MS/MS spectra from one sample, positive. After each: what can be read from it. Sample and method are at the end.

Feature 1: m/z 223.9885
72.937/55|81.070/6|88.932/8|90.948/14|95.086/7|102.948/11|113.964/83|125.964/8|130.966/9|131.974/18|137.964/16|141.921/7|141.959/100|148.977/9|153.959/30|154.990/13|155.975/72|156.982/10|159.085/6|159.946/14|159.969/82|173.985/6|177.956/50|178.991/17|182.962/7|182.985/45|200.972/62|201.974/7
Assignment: Likely inorganic or metal-containing ion. Estimated probability 0.80. It comes off at 6.2 min.

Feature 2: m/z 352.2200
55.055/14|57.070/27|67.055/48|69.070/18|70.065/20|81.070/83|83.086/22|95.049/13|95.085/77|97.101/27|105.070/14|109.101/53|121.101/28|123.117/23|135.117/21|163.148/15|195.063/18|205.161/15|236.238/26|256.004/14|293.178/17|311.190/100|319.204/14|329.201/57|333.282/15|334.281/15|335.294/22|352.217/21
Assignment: Low-mass fragments fit 163.148 C12H19+, 135.117 C10H15+, 123.117 C9H15+, 121.101 C9H13+, 109.101 C8H13+, 105.070 C8H9+, 97.101 C7H13+, 95.085 C7H11+, 95.049 C6H7O+, 83.086 C6H11+, 81.070 C6H9+, 70.065 C4H8N+, 69.070 C5H9+, 67.055 C5H7+, 57.070 C4H9+, 55.055 C4H7+. Possible markers: 70.065 (proline immonium). It comes off at 6.2 min.

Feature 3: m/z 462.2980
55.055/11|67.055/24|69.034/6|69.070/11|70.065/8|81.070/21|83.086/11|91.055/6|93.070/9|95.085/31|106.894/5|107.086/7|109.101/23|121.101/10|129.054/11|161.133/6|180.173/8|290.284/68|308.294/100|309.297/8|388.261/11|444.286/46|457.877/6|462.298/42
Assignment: Likely the lipid LPE O-18:3 (C23H44NO6P, [M+H]+). Estimated probability 0.82. It comes off at 6.2 min.
Peak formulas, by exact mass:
  55.055 C4H7+
  67.055 C5H7+
  69.034 C4H5O+
  69.070 C5H9+
  70.065 C4H8N+
  81.070 C6H9+
  83.086 C6H11+
  91.055 C7H7+
  93.070 C7H9+
  95.085 C7H11+
  107.086 C8H11+
  109.101 C8H13+
  121.101 C9H13+
  129.054 C6H9O3+
  290.284 C20H36N+
  308.294 C20H38NO+
  388.261 C20H39NO4P+ (loss of C3H6O2)
  444.286 C23H43NO5P+ (loss of H2O)
  462.298 C23H45NO6P+ (precursor)

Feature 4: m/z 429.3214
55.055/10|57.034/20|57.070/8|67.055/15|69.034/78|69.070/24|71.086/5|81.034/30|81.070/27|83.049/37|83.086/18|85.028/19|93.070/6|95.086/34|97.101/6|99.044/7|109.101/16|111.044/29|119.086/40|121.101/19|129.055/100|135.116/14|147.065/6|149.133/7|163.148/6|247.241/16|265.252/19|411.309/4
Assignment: [M+H]+ of C24H44O6; a weak lead is Sorbitan monooleate, CCCCCCCCC=CCCCCCCCC(=O)OCC(O)C1OCC(O)C1O or something close to it. Class: Fatty Acyls. Estimated probability 0.52. It comes off at 6.2 min.
Possible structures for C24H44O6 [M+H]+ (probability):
  Sorbitan monooleate, CCCCCCCCC=CCCCCCCCC(=O)OCC(O)C1OCC(O)C1O 0.38
  CCCCCCCCC=CCCCCCCCC(=O)OC(CO)C1OCC(O)C1O 0.05
  something else 0.57
Peak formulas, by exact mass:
  55.055 C4H7+
  57.034 C3H5O+
  57.070 C4H9+
  67.055 C5H7+
  69.034 C4H5O+
  69.070 C5H9+
  71.086 C5H11+
  81.034 C5H5O+
  81.070 C6H9+
  83.049 C5H7O+
  83.086 C6H11+
  85.028 C4H5O2+
  93.070 C7H9+
  95.086 C7H11+
  97.101 C7H13+
  99.044 C5H7O2+
  109.101 C8H13+
  111.044 C6H7O2+
  119.086 C9H11+
  121.101 C9H13+
  129.055 C6H9O3+
  135.116 C10H15+
  147.065 C6H11O4+
  149.133 C11H17+
  163.148 C12H19+
  247.241 C18H31+
  265.252 C18H33O+
  411.309 C24H43O5+ (loss of H2O)

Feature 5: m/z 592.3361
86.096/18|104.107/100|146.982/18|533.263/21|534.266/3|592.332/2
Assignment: Tentatively the lipid LPC 22:5 (C30H52NO7P, [M+Na]+). Estimated probability 0.57. It comes off at 6.2 min.
Peak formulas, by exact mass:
  86.096 C5H12N+
  104.107 C5H14NO+
  146.982 C2H5NaO4P+
  533.263 C27H43NaO7P+ (loss of C3H9N)
  592.332 C30H52NNaO7P+ (precursor)

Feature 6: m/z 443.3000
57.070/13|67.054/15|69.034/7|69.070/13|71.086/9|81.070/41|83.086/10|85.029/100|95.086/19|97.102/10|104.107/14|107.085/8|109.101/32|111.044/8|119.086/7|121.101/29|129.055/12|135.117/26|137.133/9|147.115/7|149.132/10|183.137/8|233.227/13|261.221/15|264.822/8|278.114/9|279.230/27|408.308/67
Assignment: Tentative composition C24H43O7+. Estimated probability 0.74. It comes off at 6.2 min.
Peak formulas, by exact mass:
  57.070 C4H9+
  67.054 C5H7+
  69.034 C4H5O+
  69.070 C5H9+
  71.086 C5H11+
  81.070 C6H9+
  83.086 C6H11+
  85.029 C4H5O2+
  95.086 C7H11+
  97.102 C7H13+
  107.085 C8H11+
  109.101 C8H13+
  111.044 C6H7O2+
  119.086 C9H11+
  121.101 C9H13+
  129.055 C6H9O3+
  135.117 C10H15+
  137.133 C10H17+
  149.132 C11H17+
  183.137 C11H19O2+
  233.227 C17H29+
  261.221 C18H29O+

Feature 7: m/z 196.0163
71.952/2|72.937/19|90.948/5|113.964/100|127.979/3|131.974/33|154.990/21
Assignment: Likely inorganic or metal-containing ion. Estimated probability 0.80. It comes off at 6.2 min.

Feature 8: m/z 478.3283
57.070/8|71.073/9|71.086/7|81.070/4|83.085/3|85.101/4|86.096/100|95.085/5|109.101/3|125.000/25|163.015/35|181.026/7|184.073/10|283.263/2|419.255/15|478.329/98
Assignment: Likely the lipid LPC 16:0 (C24H50NO7P, [M+H-H2O]+). Estimated probability 0.82. It comes off at 6.2 min.
Peak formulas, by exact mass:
  57.070 C4H9+
  71.086 C5H11+
  85.101 C6H13+
  86.096 C5H12N+
  95.085 C7H11+
  125.000 C2H6O4P+
  163.015 C5H8O4P+
  181.026 C5H10O5P+
  184.073 C5H15NO4P+
  419.255 C21H40O6P+ (loss of C3H9N)
  478.329 C24H49NO6P+ (precursor)

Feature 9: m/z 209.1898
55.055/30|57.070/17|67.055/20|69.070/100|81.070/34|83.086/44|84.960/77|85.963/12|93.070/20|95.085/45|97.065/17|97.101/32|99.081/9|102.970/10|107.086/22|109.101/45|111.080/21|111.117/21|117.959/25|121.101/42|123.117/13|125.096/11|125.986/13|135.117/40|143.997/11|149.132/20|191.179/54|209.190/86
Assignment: Likely formula C14H26O2 ([M+H-H2O]+, ion C14H25O+). Class: Fatty Acyls. Estimated probability 0.87. It comes off at 6.3 min.
Peak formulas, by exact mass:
  55.055 C4H7+
  57.070 C4H9+
  67.055 C5H7+
  69.070 C5H9+
  81.070 C6H9+
  83.086 C6H11+
  93.070 C7H9+
  95.085 C7H11+
  97.065 C6H9O+
  97.101 C7H13+
  99.081 C6H11O+
  107.086 C8H11+
  109.101 C8H13+
  111.080 C7H11O+ (loss of C7H14)
  111.117 C8H15+ (loss of C6H10O)
  121.101 C9H13+ (loss of C5H12O)
  123.117 C9H15+ (loss of C5H10O)
  125.096 C8H13O+ (loss of C6H12)
  135.117 C10H15+ (loss of C4H10O)
  149.132 C11H17+ (loss of C3H8O)
  191.179 C14H23+ (loss of H2O)
  209.190 C14H25O+ (precursor)

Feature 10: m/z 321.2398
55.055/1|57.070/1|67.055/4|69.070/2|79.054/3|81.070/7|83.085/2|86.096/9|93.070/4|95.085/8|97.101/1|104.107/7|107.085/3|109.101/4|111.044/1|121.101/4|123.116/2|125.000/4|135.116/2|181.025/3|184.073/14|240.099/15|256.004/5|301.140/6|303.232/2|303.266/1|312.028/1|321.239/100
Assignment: Low-mass fragments fit 121.101 C9H13+, 111.044 C6H7O2+, 109.101 C8H13+, 107.085 C8H11+, 104.107 C5H14NO+, 97.101 C7H13+, 95.085 C7H11+, 93.070 C7H9+, 86.096 C5H12N+, 83.085 C6H11+, 81.070 C6H9+, 79.054 C6H7+, 69.070 C5H9+, 67.055 C5H7+, 57.070 C4H9+, 55.055 C4H7+. Possible markers: 104.107 (choline). It comes off at 6.3 min.

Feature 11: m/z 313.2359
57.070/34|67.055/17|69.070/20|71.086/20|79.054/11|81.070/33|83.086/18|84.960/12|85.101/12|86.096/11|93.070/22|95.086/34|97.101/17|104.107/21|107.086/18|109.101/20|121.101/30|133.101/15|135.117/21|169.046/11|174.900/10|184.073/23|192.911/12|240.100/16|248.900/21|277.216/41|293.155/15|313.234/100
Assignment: Losses from the precursor: 2 H2O to 277.216. Low-mass fragments fit 135.117 C10H15+, 121.101 C9H13+, 109.101 C8H13+, 107.086 C8H11+, 104.107 C5H14NO+, 97.101 C7H13+, 95.086 C7H11+, 93.070 C7H9+, 86.096 C5H12N+, 85.101 C6H13+, 83.086 C6H11+, 81.070 C6H9+, 79.054 C6H7+, 71.086 C5H11+, 69.070 C5H9+, 67.055 C5H7+, 57.070 C4H9+. Possible markers: 104.107 (choline). It comes off at 6.3 min.

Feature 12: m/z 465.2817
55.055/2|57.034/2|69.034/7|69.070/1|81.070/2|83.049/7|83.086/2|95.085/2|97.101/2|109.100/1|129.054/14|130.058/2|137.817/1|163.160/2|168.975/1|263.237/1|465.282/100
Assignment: Tentative composition C24H42NaO7+. This ion alone may not settle the call. Estimated probability 0.66. It comes off at 6.3 min.
Peak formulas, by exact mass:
  55.055 C4H7+
  57.034 C3H5O+
  69.034 C4H5O+
  69.070 C5H9+
  81.070 C6H9+
  83.049 C5H7O+
  83.086 C6H11+
  95.085 C7H11+
  97.101 C7H13+
  109.100 C8H13+
  129.054 C6H9O3+
  168.975 C4H2NaO6+
  263.237 C18H31O+
  465.282 C24H42NaO7+ (precursor)

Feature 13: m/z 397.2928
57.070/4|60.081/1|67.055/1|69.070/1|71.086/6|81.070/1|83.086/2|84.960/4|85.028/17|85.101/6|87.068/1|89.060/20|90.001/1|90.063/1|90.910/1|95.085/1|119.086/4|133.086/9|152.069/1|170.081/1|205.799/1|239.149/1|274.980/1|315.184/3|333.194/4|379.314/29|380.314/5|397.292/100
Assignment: Low-mass fragments fit 133.086 C6H13O3+, 119.086 C9H11+, 89.060 C4H9O2+, 85.101 C6H13+, 85.028 C4H5O2+, 83.086 C6H11+, 71.086 C5H11+, 57.070 C4H9+. Possible markers: 133.086 (polyethylene glycol unit), 89.060 (polyethylene glycol unit), 85.028 (the acylcarnitine marker). It comes off at 6.3 min.

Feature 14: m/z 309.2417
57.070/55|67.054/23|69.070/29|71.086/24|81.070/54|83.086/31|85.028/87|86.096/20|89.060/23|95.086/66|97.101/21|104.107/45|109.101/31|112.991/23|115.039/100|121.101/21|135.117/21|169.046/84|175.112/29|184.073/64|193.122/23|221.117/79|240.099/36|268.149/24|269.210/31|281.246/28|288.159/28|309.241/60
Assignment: Losses from the precursor: CO to 281.246. Low-mass fragments fit 135.117 C10H15+, 121.101 C9H13+, 115.039 C5H7O3+, 109.101 C8H13+, 104.107 C5H14NO+, 97.101 C7H13+, 95.086 C7H11+, 89.060 C4H9O2+, 86.096 C5H12N+, 85.028 C4H5O2+, 83.086 C6H11+, 81.070 C6H9+, 71.086 C5H11+, 69.070 C5H9+, 67.054 C5H7+, 57.070 C4H9+. Possible markers: 104.107 (choline), 89.060 (polyethylene glycol unit). It comes off at 6.3 min.

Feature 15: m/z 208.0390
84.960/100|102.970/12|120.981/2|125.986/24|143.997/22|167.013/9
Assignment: Reads as calcium adduct ion (CaC7H10N3O2+). Estimated probability 0.80. It comes off at 6.3 min.

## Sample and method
Source: Mus musculus
Instrument: Q Exactive
Study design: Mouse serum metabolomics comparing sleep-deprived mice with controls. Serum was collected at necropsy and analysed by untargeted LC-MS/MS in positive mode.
Sample: extract: methanol-water (4:1); health: healthy; treatment: control (no sleep deprivation); strain: C57BL/6N; method: C18 reverse phase, positive mode, Q Exactive; material: serum
Study: ONR Primary - plasma
